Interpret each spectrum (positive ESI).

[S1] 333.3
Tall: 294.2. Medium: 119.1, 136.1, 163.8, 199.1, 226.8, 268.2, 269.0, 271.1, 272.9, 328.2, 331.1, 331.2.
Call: Ion formula probably C20H38NaO2+. Another ion of the same compound would help confirm this. Elutes at 373 s.

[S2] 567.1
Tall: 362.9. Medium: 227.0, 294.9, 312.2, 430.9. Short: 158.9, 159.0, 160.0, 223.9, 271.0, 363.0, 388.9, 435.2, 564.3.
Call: Likely inorganic or metal-containing ion. Elutes at 560 s.

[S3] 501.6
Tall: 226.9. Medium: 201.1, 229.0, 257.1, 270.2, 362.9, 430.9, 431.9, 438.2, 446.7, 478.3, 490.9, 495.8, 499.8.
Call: Likely inorganic or metal-containing ion. Elutes at 569 s.

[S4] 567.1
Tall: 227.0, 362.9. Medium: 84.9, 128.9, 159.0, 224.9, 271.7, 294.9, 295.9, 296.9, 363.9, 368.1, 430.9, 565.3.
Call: Likely inorganic or metal-containing ion. Elutes at 598 s.

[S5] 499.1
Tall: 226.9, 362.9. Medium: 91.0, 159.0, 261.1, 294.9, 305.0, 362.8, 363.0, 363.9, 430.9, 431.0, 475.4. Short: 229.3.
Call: Likely inorganic or metal-containing ion. Elutes at 602 s.

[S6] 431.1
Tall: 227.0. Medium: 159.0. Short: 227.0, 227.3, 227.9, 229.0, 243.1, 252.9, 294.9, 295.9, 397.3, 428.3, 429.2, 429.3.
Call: Likely inorganic or metal-containing ion. Elutes at 606 s.

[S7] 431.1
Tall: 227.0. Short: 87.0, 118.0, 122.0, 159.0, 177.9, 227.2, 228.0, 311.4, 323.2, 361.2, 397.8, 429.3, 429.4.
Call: Likely inorganic or metal-containing ion. This scan alone may not settle the call. Elutes at 608 s.

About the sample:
Organism: Homo sapiens
MS platform: maXis
Material: skin swab
Clinical group: healthy
Method: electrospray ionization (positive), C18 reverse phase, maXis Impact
Extract: ethanol-water (1:1)
Project: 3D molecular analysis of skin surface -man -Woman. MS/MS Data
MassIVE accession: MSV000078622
